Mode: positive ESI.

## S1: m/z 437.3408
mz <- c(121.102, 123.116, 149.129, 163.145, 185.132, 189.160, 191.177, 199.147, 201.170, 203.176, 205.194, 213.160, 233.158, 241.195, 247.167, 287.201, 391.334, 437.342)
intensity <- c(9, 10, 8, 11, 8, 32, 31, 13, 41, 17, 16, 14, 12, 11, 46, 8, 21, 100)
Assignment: The ion is C30H45O2+. Much of the strong signal is not assigned to this ion. Retention time: 407 s.

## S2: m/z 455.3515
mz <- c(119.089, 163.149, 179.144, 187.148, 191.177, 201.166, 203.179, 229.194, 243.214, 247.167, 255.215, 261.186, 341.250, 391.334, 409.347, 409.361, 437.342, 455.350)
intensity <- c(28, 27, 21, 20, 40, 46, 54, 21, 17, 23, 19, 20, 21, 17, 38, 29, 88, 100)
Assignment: The ion is C30H47O3+. Retention time: 413 s.

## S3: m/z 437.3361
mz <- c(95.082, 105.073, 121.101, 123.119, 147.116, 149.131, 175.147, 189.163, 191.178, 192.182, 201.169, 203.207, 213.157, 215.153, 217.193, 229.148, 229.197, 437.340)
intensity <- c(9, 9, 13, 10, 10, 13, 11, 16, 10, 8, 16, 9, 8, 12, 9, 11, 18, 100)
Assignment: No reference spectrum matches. No formula scored well. Low-mass fragments fit 121.101 C9H13+. Retention time: 414 s.

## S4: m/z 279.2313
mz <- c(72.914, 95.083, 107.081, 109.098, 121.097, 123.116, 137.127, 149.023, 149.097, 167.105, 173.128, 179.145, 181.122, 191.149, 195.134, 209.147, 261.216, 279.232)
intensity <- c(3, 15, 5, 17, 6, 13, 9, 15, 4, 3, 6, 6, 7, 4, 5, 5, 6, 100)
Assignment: The ion is C18H31O2+. Retention time: 414 s.

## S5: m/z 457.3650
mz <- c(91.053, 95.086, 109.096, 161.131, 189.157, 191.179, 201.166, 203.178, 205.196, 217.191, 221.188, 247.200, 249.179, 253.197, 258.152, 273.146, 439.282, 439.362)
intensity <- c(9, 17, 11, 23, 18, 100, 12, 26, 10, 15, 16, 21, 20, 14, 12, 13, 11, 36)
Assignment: The ion is C30H49O3+. Retention time: 416 s.

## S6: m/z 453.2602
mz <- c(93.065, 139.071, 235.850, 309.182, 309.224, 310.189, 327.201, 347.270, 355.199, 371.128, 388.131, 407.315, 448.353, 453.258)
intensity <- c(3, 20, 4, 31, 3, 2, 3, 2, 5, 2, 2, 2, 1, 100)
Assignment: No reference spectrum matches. Candidate ion formulas, none certain: C23H37N2O7+ 0.14. Retention time: 416 s.

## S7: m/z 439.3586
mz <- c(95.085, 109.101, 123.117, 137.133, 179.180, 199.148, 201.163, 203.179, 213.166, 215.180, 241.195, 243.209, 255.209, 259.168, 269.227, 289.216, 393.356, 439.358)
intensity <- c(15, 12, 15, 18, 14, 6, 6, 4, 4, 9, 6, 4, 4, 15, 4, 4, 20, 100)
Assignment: The ion is C30H47O2+. Retention time: 420 s.
Assigned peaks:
- m/z 95.085 C7H11+
- m/z 109.101 C8H13+
- m/z 123.117 C9H15+
- m/z 137.133 C10H17+
- m/z 179.180 C13H23+
- m/z 199.148 C15H19+
- m/z 201.163 C15H21+
- m/z 203.179 C15H23+
- m/z 215.180 C16H23+
- m/z 241.195 C18H25+
- m/z 243.209 C18H27+
- m/z 255.209 C19H27+
- m/z 259.168 C17H23O2+
- m/z 269.227 C20H29+
- m/z 289.216 C19H29O2+
- m/z 439.358 C30H47O2+ (precursor)

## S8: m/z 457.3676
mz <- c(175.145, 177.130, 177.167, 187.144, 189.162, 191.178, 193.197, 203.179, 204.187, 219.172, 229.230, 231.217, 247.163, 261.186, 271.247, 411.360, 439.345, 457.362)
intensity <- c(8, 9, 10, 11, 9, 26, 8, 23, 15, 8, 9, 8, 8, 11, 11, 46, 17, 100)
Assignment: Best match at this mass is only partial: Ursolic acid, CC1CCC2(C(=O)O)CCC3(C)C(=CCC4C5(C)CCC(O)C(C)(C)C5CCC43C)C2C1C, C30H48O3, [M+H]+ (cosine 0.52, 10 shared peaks). No formula scored well. Precursor loses CH2O2 to 411.360. Retention time: 423 s.

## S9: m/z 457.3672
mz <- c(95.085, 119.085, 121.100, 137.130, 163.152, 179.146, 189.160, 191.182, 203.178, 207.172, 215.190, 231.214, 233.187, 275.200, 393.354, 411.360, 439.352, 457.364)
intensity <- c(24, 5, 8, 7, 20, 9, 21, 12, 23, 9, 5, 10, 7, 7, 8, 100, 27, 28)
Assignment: The ion is C30H49O3+. A better scan would help confirm this. Retention time: 425 s.
Assigned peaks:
- m/z 95.085 C7H11+
- m/z 119.085 C9H11+
- m/z 121.100 C9H13+
- m/z 203.178 C15H23+
- m/z 275.200 C18H27O2+
- m/z 411.360 C29H47O+ loss of CH2O2
- m/z 457.364 C30H49O3+ (precursor)
Ranked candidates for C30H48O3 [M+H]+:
- Betulinic Acid, C=C(C)C1CCC2(C(=O)O)CCC3(C)C(CCC4C5(C)CCC(O)C(C)(C)C5CCC43C)C12 0.13
- Ursolic acid, CC1CCC2(C(=O)O)CCC3(C)C(=CCC4C5(C)CCC(O)C(C)(C)C5CCC43C)C2C1C 0.03
- other 0.84

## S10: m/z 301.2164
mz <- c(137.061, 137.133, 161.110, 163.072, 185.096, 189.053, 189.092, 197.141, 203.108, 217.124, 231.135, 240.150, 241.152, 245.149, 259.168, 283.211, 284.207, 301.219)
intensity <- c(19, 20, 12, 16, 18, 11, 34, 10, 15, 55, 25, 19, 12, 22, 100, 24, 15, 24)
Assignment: Likely formula C20H28O2 ([M+H]+, ion C20H29O2+). Retention time: 427 s.

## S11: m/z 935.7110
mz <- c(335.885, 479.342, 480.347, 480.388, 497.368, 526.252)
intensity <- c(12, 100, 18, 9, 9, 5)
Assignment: Best ion formula, uncertain: C60H96NaO6+. A better scan would help confirm this. Much of the strong signal is not assigned to this ion. Retention time: 428 s.

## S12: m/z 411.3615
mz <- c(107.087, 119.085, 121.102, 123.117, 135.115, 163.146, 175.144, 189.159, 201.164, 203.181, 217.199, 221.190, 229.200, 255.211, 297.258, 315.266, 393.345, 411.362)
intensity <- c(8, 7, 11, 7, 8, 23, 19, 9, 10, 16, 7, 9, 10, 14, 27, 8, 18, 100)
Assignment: The ion is C29H47O+. May be an in-source fragment. Retention time: 428 s.

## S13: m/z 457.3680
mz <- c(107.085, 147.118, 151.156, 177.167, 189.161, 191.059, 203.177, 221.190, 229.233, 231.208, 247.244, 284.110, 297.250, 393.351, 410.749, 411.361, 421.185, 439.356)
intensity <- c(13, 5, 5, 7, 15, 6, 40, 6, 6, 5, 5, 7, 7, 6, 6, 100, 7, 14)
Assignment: The ion is C30H49O3+. A better scan would help confirm this. Retention time: 430 s.
Assigned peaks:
- m/z 107.085 C8H11+
- m/z 203.177 C15H23+
- m/z 221.190 C15H25O+
- m/z 393.351 C29H45+ loss of CH2O2 + H2O
- m/z 411.361 C29H47O+ loss of CH2O2
- m/z 439.356 C30H47O2+ loss of H2O
Ranked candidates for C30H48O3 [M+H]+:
- Betulinic Acid, C=C(C)C1CCC2(C(=O)O)CCC3(C)C(CCC4C5(C)CCC(O)C(C)(C)C5CCC43C)C12 0.13
- Ursolic acid, CC1CCC2(C(=O)O)CCC3(C)C(=CCC4C5(C)CCC(O)C(C)(C)C5CCC43C)C2C1C 0.03
- other 0.84

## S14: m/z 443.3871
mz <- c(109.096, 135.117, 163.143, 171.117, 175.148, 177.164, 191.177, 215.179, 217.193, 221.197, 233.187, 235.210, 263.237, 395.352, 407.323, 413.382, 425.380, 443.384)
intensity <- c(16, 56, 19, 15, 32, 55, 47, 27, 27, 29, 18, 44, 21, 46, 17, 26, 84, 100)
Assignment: The ion is C30H51O2+. Retention time: 432 s.

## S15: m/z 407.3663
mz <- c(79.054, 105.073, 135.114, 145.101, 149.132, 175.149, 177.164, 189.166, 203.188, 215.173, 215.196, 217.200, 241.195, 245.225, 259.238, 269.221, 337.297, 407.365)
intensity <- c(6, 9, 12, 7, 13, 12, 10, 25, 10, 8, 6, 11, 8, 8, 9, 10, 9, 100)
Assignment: Best ion formula, uncertain: C30H47+. A better scan would help confirm this. Retention time: 433 s.

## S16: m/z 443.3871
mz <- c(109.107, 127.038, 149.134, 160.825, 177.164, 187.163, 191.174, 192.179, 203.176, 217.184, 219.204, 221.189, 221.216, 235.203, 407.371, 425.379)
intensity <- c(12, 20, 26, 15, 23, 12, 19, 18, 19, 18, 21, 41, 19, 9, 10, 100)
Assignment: Likely formula C30H50O2 ([M+H]+, ion C30H51O2+). Retention time: 433 s.

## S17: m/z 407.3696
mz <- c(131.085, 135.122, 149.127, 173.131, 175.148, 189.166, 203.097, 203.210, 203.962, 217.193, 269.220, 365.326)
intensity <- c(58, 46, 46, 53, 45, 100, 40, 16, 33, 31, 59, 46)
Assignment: Best ion formula, uncertain: C30H47+. A better scan would help confirm this. Retention time: 436 s.

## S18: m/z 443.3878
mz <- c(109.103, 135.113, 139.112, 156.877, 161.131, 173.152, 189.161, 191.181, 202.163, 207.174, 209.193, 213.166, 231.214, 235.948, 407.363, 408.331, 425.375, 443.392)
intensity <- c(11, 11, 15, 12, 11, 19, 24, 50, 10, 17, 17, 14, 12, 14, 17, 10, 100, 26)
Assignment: The ion is C30H51O2+. A better scan would help confirm this. Retention time: 438 s.

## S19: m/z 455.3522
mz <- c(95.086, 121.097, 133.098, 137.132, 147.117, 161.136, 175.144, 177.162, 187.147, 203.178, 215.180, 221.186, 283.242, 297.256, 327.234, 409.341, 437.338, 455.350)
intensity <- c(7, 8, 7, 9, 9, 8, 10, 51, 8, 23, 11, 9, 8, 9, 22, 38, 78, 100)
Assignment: Tentatively Betulonic acid, C=C(C)C1CCC2(C(=O)O)CCC3(C)C(CCC4C5(C)CCC(=O)C(C)(C)C5CCC43C)C12 (C30H46O3, [M+H]+). Retention time: 439 s.
Assigned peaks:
- m/z 95.086 C7H11+
- m/z 137.132 C10H17+
- m/z 147.117 C11H15+
- m/z 177.162 C13H21+
- m/z 187.147 C14H19+
- m/z 203.178 C15H23+
- m/z 215.180 C16H23+
- m/z 283.242 C21H31+
- m/z 297.256 C22H33+
- m/z 327.234 C22H31O2+
- m/z 437.338 C30H45O2+ loss of H2O
- m/z 455.350 C30H47O3+ (precursor)
Ranked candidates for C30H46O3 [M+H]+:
- Betulonic acid, C=C(C)C1CCC2(C(=O)O)CCC3(C)C(CCC4C5(C)CCC(=O)C(C)(C)C5CCC43C)C12 0.55
- Ganoderic Acid Y, CC(=CCCC(C)C1CCC2(C)C3=CCC4C(C)(CCC(O)C4(C)C)C3=CCC12C)C(=O)O 0.14
- 3alpha-hydroxyolean-11,13(18)-dien-28-oic acid, CC1(C)CCC2(C(=O)O)CCC3(C)C(=C2C1)C=CC1C2(C)CCC(O)C(C)(C)C2CCC13C 0.06
- CC1CCC2(C(=O)O)CCC3(C)C(=CC=C4C5(C)CCC(O)C(C)(C)C5CCC43C)C2C1C 0.05
- 9(11)-Dehydroglycyrrhetic acid, CC1(C(=O)O)CCC2(C)CCC3(C)C(=CC=C4C5(C)CCC(O)C(C)(C)C5CCC43C)C2C1 0.05
- other 0.15

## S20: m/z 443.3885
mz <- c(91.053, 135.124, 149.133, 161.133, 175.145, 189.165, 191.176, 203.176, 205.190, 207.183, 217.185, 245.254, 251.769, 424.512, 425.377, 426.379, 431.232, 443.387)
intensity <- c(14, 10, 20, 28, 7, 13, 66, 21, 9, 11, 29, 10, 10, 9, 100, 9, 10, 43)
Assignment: Likely formula C30H50O2 ([M+H]+, ion C30H51O2+). Class: Prenol lipids. Retention time: 440 s.
Assigned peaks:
- m/z 91.053 C7H7+
- m/z 149.133 C11H17+
- m/z 161.133 C12H17+
- m/z 189.165 C14H21+
- m/z 425.377 C30H49O+ loss of H2O
- m/z 443.387 C30H51O2+ (precursor)

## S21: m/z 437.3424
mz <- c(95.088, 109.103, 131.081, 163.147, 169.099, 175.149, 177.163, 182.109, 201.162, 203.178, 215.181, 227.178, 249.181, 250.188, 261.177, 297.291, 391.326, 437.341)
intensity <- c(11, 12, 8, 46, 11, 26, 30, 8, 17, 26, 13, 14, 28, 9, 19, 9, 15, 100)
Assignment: Best ion formula, uncertain: C30H45O2+. Retention time: 443 s.
Assigned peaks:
- m/z 163.147 C12H19+
- m/z 175.149 C13H19+
- m/z 177.163 C13H21+
- m/z 201.162 C15H21+
- m/z 203.178 C15H23+
- m/z 215.181 C16H23+
- m/z 227.178 C17H23+
- m/z 437.341 C30H45O2+ (precursor)

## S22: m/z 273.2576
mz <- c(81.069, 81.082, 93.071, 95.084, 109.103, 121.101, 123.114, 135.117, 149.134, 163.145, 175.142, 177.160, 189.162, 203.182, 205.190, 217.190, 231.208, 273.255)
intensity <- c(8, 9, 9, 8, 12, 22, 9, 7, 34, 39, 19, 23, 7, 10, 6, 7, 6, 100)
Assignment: The ion is C20H33+. Retention time: 445 s.

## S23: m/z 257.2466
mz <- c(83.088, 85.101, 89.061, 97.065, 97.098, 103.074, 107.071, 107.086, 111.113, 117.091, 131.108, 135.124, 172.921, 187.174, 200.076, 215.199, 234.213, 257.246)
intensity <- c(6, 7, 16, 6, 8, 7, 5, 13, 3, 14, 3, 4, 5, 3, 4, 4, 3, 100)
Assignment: Likely formula C16H32O2 ([M+H]+, ion C16H33O2+). Retention time: 453 s.

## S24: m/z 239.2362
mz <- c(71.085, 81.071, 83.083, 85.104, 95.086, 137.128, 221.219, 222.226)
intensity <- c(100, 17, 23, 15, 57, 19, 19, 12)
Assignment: The ion is C16H31O+. A better scan would help confirm this. Retention time: 454 s.
Assigned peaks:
- m/z 71.085 C5H11+
- m/z 81.071 C6H9+
- m/z 95.086 C7H11+
Ranked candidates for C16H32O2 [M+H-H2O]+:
- Palmitic acid, CCCCCCCCCCCCCCCC(=O)O 0.25
- other 0.75

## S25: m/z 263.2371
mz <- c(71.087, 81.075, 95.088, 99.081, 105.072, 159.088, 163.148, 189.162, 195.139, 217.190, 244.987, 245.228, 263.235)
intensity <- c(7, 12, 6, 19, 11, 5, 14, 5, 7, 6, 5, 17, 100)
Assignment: Best ion formula, uncertain: C18H31O+. Retention time: 458 s.

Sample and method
Sample origin: Rosmarinus officinalis
MS platform: Maxis II qTOF
Study design: 3D molecular cartography of a rosemary plant, mapping metabolite distribution across plant zones and organs (leaf, stem, flower). Samples were taken from numbered zones of one plant, with solvent blanks included.
This injection: material: leaf; setting: plant zone 4; method: Maxis II qTOF
Project: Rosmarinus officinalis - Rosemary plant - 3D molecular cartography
